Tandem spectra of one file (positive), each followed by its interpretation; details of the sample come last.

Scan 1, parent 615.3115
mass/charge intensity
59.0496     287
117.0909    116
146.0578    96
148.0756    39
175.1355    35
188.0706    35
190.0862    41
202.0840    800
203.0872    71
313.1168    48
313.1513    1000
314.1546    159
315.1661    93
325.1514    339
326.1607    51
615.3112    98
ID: [M+Na]+ of C33H44N4O6; best candidate, uncertain: Urobilinogen, CCC1=C(C)C(Cc2[nH]c(Cc3[nH]c(CC4NC(=O)C(C)=C4CC)c(C)c3CCC(=O)O)c(CCC(=O)O)c2C)NC1=O. Likely class: Tetrapyrroles and derivatives. Confidence 0.54. RT 4.5 min.
Assigned peaks: 615.3112 precursor | 202.0840 C10H13NNaO2+ | 190.0862 C11H12NO2+ | 146.0578 C7H9NNaO+ | 117.0909 C6H13O2+ | 59.0496 C3H7O+
Possible structures for C33H44N4O6 [M+Na]+ (probability): Urobilinogen, CCC1=C(C)C(Cc2[nH]c(Cc3[nH]c(CC4NC(=O)C(C)=C4CC)c(C)c3CCC(=O)O)c(CCC(=O)O)c2C)NC1=O: 0.54 | CCC1=C(C)C(Cc2[nH]c(Cc3[nH]c(CC4NC(=O)C(CC)=C4C)c(C)c3CCC(=O)O)c(CCC(=O)O)c2C)NC1=O: 0.16 | something else: 0.30

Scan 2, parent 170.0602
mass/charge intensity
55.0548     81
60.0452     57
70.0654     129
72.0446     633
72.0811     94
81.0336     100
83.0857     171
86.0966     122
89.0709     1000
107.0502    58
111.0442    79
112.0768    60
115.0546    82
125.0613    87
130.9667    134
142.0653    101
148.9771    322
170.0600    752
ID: Best ion formula, uncertain: C11H8NO+. May be an in-source fragment. Some main peaks are unassigned, so the spectrum may be mixed. RT 1.1 min.

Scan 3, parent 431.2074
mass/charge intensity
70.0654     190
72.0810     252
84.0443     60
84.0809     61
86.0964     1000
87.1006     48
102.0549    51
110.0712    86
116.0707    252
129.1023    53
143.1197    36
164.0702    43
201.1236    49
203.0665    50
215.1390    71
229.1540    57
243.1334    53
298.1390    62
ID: By mass alone: 116.0707 C5H10NO2+, 102.0549 C4H8NO2+, 86.0964 C5H12N+, 84.0809 C5H10N+, 84.0443 C4H6NO+, 72.0810 C4H10N+, 70.0654 C4H8N+. No confident formula. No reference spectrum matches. RT 1.8 min.

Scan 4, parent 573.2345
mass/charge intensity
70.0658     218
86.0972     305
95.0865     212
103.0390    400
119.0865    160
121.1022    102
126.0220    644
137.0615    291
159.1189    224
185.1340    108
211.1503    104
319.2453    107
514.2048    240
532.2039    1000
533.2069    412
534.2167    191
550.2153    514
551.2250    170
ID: By mass alone: 121.1022 C9H13+, 119.0865 C9H11+, 103.0390 C4H7O3+, 95.0865 C7H11+, 86.0972 C5H12N+, 70.0658 C4H8N+. No confident formula. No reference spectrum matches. RT 3.6 min.

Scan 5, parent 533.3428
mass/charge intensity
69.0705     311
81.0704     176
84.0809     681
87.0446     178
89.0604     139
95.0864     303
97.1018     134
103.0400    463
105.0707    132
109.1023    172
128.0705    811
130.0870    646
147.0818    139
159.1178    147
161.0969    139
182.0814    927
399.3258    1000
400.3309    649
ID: By mass alone: 159.1178 C12H15+, 130.0870 C6H12NO2+, 105.0707 C8H9+, 103.0400 C4H7O3+, 97.1018 C7H13+, 95.0864 C7H11+, 89.0604 C4H9O2+, 87.0446 C4H7O2+, 84.0809 C5H10N+, 81.0704 C6H9+, 69.0705 C5H9+. No confident formula. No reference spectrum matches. RT 4.5 min.

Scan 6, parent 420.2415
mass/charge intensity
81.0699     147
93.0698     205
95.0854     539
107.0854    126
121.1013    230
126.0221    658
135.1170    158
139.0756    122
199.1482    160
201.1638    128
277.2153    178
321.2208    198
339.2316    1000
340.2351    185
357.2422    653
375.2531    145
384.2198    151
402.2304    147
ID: C20H38NO6S+; most likely C20H37NO6S as [M+H]+. No structure assigned. A better scan would help confirm this. Confidence 0.75. RT 4.5 min.
Assigned peaks: 402.2304 C20H36NO5S+ loss of H2O | 384.2198 C20H34NO4S+ loss of 2 H2O | 277.2153 C18H29O2+ | 201.1638 C15H21+ | 199.1482 C15H19+ | 139.0756 C8H11O2+ | 135.1170 C10H15+ | 126.0221 C2H8NO3S+ | 121.1013 C9H13+ | 107.0854 C8H11+ | 95.0854 C7H11+ | 93.0698 C7H9+ | 81.0699 C6H9+

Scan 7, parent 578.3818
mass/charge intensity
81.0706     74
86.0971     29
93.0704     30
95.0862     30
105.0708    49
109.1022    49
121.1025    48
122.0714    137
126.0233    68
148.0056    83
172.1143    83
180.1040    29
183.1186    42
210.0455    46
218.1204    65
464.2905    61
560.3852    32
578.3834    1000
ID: By mass alone: 109.1022 C8H13+, 105.0708 C8H9+, 95.0862 C7H11+, 93.0704 C7H9+, 86.0971 C5H12N+, 81.0706 C6H9+. No confident formula. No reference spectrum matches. RT 4.1 min.

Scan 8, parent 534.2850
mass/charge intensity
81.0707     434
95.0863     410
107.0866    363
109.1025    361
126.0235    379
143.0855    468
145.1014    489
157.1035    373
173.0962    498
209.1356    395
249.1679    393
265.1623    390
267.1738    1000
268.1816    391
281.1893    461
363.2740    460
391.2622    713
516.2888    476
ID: By mass alone: 145.1014 C11H13+, 143.0855 C11H11+, 107.0866 C8H11+, 95.0863 C7H11+, 81.0707 C6H9+. No confident formula. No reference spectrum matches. RT 4.2 min.

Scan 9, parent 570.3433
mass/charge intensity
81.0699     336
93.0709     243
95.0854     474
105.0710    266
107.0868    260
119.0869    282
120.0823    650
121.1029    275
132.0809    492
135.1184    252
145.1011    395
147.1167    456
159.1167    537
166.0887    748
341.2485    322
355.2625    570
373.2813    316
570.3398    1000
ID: By mass alone: 159.1167 C12H15+, 147.1167 C11H15+, 145.1011 C11H13+, 132.0809 C9H10N+, 95.0854 C7H11+, 93.0709 C7H9+, 81.0699 C6H9+. No confident formula. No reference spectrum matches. RT 3.7 min.

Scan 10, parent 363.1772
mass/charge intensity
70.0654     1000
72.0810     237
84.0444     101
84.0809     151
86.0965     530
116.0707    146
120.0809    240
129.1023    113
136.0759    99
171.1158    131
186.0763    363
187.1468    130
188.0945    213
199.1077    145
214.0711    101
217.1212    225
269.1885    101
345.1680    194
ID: Precursor loses H2O to 345.1680, C6H8O6 to 187.1468. By mass alone: 120.0809 C8H10N+, 116.0707 C5H10NO2+, 86.0965 C5H12N+, 84.0809 C5H10N+, 84.0444 C4H6NO+, 72.0810 C4H10N+, 70.0654 C4H8N+. Formula candidates: C15H27N2O8+, score 0.33. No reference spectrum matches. RT 1.9 min.

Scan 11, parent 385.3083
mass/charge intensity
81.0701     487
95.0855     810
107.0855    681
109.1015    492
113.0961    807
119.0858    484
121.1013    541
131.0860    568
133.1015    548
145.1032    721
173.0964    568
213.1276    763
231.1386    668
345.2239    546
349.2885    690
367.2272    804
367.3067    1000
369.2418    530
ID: Best ion formula, uncertain: C26H41O2+. RT 4.5 min.

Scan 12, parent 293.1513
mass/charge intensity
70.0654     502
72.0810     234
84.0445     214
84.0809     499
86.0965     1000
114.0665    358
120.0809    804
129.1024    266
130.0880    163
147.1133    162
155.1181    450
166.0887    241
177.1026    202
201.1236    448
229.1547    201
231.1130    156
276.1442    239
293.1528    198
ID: By mass alone: 120.0809 C8H10N+, 86.0965 C5H12N+, 84.0809 C5H10N+, 84.0445 C4H6NO+, 72.0810 C4H10N+, 70.0654 C4H8N+. No confident formula. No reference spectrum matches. RT 1.1 min.

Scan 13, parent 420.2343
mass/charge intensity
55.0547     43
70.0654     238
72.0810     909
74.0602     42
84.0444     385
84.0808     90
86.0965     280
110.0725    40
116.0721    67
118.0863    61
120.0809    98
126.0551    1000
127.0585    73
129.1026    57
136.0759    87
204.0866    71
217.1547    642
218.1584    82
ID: Best ion formula, uncertain: C18H34N3O8+. Confidence 0.52. RT 2.2 min.
Assigned peaks: 217.1547 C10H21N2O3+ | 204.0866 C8H14NO5+ | 136.0759 C8H10NO+ | 129.1026 C6H13N2O+ | 126.0551 C6H8NO2+ | 120.0809 C8H10N+ | 118.0863 C5H12NO2+ | 86.0965 C5H12N+ | 84.0808 C5H10N+ | 84.0444 C4H6NO+ | 74.0602 C3H8NO+ | 72.0810 C4H10N+ | 70.0654 C4H8N+ | 55.0547 C4H7+

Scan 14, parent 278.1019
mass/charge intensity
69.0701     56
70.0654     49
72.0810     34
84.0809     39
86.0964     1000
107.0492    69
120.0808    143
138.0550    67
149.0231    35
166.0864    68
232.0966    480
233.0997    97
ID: Ion formula C14H16NO5+; adduct and structure open. RT 2.2 min.

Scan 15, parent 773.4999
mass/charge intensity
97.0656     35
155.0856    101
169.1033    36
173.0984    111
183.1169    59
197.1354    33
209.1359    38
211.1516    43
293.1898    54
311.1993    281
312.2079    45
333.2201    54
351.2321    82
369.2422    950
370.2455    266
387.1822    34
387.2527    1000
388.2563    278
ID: Best ion formula, uncertain: C48H69O8+. Confidence 0.69. RT 4.5 min.
Assigned peaks: 387.2527 C24H35O4+ | 369.2422 C24H33O3+ | 351.2321 C24H31O2+ | 333.2201 C24H29O+ | 311.1993 C21H27O2+ | 293.1898 C21H25O+ | 183.1169 C14H15+ | 155.0856 C12H11+

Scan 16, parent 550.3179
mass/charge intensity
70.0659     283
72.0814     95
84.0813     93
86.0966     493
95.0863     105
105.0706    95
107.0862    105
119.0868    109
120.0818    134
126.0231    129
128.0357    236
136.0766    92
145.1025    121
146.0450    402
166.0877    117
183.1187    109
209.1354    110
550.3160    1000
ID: A weak lead: PC 18:1;O2, C26H50NO10P, [M+H-H2O]+. A better scan would help confirm this. Confidence 0.61. RT 3.5 min.
Assigned peaks: 550.3160 precursor | 146.0450 C5H8NO4+ | 136.0766 C8H10NO+ | 120.0818 C8H10N+ | 107.0862 C8H11+ | 105.0706 C8H9+ | 95.0863 C7H11+ | 86.0966 C5H12N+ | 84.0813 C5H10N+ | 72.0814 C4H10N+ | 70.0659 C4H8N+

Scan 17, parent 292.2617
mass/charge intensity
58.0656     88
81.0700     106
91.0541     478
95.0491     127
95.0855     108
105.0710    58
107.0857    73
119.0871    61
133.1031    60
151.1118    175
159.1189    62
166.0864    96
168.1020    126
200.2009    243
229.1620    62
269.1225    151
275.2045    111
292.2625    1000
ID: C19H34NO+; most likely C19H34NO as [M]+. No structure assigned. Confidence 0.84. RT 3.4 min.
Assigned peaks: 292.2625 precursor | 200.2009 C12H26NO+ loss of C7H8 | 151.1118 C10H15O+ | 107.0857 C8H11+ | 95.0855 C7H11+ | 95.0491 C6H7O+ | 91.0541 C7H7+ | 81.0700 C6H9+ | 58.0656 C3H8N+
Possible structures for C19H34NO [M]+ (probability): C[N+](C)(CCCCCCCCCCO)Cc1ccccc1 (in silico): 0.17 | something else: 0.83

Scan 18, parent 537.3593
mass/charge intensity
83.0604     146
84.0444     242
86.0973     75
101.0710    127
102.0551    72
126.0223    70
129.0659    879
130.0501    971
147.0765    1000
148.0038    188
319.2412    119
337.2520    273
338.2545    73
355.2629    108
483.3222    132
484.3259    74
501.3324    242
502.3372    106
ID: By mass alone: 147.0765 C5H11N2O3+, 130.0501 C5H8NO3+, 102.0551 C4H8NO2+, 101.0710 C4H9N2O+, 86.0973 C5H12N+, 84.0444 C4H6NO+, 83.0604 C4H7N2+. No confident formula. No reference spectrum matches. RT 3.3 min.

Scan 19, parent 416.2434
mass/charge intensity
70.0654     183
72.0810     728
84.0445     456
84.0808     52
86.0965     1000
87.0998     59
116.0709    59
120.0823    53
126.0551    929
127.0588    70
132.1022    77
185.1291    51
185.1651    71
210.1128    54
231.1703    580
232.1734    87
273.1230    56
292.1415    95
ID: By mass alone: 132.1022 C6H14NO2+, 116.0709 C5H10NO2+, 86.0965 C5H12N+, 84.0808 C5H10N+, 84.0445 C4H6NO+, 72.0810 C4H10N+, 70.0654 C4H8N+. No confident formula. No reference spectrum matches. RT 2.6 min.

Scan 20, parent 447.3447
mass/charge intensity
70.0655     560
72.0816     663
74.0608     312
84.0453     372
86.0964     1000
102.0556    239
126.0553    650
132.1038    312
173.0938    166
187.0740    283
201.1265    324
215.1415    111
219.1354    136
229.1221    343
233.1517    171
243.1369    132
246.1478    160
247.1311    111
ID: By mass alone: 126.0553 C6H8NO2+, 102.0556 C4H8NO2+, 86.0964 C5H12N+, 84.0453 C4H6NO+, 74.0608 C3H8NO+, 72.0816 C4H10N+, 70.0655 C4H8N+. No confident formula. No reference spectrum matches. RT 1.3 min.

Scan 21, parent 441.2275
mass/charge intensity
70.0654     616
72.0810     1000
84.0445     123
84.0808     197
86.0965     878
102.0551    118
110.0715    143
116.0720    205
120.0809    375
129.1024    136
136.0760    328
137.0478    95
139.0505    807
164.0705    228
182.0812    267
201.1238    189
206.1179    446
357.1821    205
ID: By mass alone: 136.0760 C8H10NO+, 120.0809 C8H10N+, 102.0551 C4H8NO2+, 86.0965 C5H12N+, 84.0808 C5H10N+, 84.0445 C4H6NO+, 72.0810 C4H10N+, 70.0654 C4H8N+. No confident formula. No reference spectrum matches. RT 2.3 min.

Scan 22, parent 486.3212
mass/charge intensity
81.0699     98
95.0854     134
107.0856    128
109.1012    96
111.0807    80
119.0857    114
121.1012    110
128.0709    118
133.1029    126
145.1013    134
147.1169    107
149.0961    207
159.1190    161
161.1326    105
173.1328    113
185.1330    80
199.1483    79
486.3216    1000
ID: Best ion formula, uncertain: C29H44NO5+. Confidence 0.78. RT 4.1 min.
Assigned peaks: 486.3216 precursor | 199.1483 C15H19+ | 185.1330 C14H17+ | 173.1328 C13H17+ | 161.1326 C12H17+ | 149.0961 C10H13O+ | 147.1169 C11H15+ | 145.1013 C11H13+ | 128.0709 C6H10NO2+ | 121.1012 C9H13+ | 119.0857 C9H11+ | 111.0807 C7H11O+ | 109.1012 C8H13+ | 107.0856 C8H11+ | 95.0854 C7H11+ | 81.0699 C6H9+

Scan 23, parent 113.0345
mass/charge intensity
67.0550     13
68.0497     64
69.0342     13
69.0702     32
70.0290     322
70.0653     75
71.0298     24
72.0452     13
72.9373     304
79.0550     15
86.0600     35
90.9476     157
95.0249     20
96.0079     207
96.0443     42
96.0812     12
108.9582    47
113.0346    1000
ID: [M+H]+ of C4H4N2O2, probably Uracil, O=c1cc[nH]c(=O)[nH]1. RT 3.2 min.

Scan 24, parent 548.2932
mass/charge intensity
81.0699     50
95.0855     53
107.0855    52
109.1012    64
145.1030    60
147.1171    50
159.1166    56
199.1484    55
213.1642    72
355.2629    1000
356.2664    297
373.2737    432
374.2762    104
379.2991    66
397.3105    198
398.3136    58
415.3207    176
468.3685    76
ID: By mass alone: 159.1166 C12H15+, 109.1012 C8H13+, 107.0855 C8H11+, 95.0855 C7H11+. No confident formula. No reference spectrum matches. RT 3.8 min.

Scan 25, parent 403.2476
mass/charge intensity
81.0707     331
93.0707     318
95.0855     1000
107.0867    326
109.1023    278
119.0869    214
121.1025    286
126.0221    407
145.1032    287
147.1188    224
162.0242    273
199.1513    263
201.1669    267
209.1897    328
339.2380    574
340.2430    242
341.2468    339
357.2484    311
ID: Ion formula C24H35O5+; adduct and structure open. A better scan would help confirm this. RT 4.5 min.

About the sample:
Source: Mus musculus
Instrument: Q-Exactive
Preparation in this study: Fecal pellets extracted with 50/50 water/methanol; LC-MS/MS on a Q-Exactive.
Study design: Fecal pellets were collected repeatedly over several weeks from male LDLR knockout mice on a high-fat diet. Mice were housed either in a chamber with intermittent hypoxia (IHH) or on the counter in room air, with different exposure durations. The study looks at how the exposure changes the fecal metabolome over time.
Run details: latitude and longitude as deposited: 32.84 N, 117.26 W; cage: 7; setting: On counter; dose: 6 weeks; medium: high-fat diet; treatment: room air control; material: feces; extract: 50/50 water/methanol; genotype: LDLR knockout; time: collection 10
Study: Mouse Fecal Metabolites
